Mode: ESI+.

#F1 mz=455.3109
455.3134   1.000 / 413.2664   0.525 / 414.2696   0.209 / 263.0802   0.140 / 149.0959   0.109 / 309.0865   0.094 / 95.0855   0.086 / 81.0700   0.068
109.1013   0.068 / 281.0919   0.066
Best ion formula, uncertain: C27H44NaO4+. This ion alone may not settle the call. tR 265 s.
Peak assignments: 455.3134 = C27H44NaO4+ precursor; 413.2664 = C24H38NaO4+ (loss of C3H6); 149.0959 = C10H13O+; 109.1013 = C8H13+; 95.0855 = C7H11+; 81.0700 = C6H9+

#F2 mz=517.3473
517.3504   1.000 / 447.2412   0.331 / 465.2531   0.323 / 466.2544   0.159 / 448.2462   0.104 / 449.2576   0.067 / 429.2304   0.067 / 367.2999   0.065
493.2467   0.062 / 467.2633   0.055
Best ion formula, uncertain: C31H49O6+. This scan alone may not settle the call. tR 265 s.

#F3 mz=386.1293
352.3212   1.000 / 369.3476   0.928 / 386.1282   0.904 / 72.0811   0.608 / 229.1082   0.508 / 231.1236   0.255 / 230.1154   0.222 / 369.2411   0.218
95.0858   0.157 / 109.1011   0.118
Best ion formula, uncertain: C18H20N5O3S+. tR 270 s.

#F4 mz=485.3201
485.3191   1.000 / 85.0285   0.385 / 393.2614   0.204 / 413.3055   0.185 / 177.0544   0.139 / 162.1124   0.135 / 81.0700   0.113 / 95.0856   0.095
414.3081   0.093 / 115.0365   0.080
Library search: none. No formula scored well. Low-mass fragments fit 95.0856 C7H11+, 85.0285 C4H5O2+, 81.0700 C6H9+. tR 273 s.

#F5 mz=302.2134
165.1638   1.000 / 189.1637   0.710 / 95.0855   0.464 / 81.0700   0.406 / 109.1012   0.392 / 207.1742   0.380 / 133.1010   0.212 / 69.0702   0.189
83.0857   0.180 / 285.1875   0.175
Best ion formula, uncertain: C16H32NO2S+. tR 268 s.
Peak assignments: 285.1875 = C16H29O2S+ (loss of NH3); 207.1742 = C14H23O+ (loss of C2H9NOS); 189.1637 = C14H21+; 165.1638 = C12H21+; 133.1010 = C10H13+; 109.1012 = C8H13+; 95.0855 = C7H11+; 83.0857 = C6H11+; 81.0700 = C6H9+; 69.0702 = C5H9+

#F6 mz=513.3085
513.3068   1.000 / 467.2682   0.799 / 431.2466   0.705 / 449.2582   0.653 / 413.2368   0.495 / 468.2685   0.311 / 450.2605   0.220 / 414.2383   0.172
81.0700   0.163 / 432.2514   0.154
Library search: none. No formula scored well. Losses from the precursor: C2H6O to 467.2682. Low-mass fragments fit 81.0700 C6H9+. tR 271 s.

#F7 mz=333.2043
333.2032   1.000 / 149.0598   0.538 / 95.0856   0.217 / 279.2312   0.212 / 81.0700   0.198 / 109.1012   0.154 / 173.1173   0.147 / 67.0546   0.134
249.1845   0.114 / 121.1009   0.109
Best ion formula, uncertain: C18H30NaO4+. tR 270 s.
Peak assignments: 333.2032 = C18H30NaO4+ precursor; 249.1845 = C16H25O2+ (loss of C2H5NaO2); 173.1173 = C9H17O3+; 149.0598 = C9H9O2+; 121.1009 = C9H13+; 109.1012 = C8H13+; 95.0856 = C7H11+; 81.0700 = C6H9+; 67.0546 = C5H7+

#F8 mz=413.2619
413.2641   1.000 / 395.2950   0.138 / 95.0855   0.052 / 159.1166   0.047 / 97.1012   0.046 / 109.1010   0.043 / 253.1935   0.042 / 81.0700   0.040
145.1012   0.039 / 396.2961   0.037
Likely formula C24H38O4 ([M+Na]+, ion C24H38NaO4+). tR 267 s.
Peak assignments: 413.2641 = C24H38NaO4+ precursor; 159.1166 = C12H15+; 145.1012 = C11H13+; 109.1010 = C8H13+; 97.1012 = C7H13+; 95.0855 = C7H11+; 81.0700 = C6H9+
Candidates for C24H38O4 [M+Na]+, with the chance of each: 12-Ketolithocholic acid, CC(CCC(=O)O)C1CCC2C3CCC4CC(O)CCC4(C)C3CC(=O)C12C, p=9%; CC(CCC(=O)O)C1CCC2C3CC(=O)C4CC(O)CCC4(C)C3CCC12C, p=6%; 3a,7k-chenodeoxy-cholic-acid, CC(CCC(=O)O)C1CCC2C3C(=O)CC4CC(O)CCC4(C)C3CCC12C, p=5%; something else, p=80%

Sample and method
Species: Mus musculus
Instrument: Q Exactive
Strain: C57BL/6N
Method: C18 UHPLC, Q Exactive, positive mode
Material: feces
Study: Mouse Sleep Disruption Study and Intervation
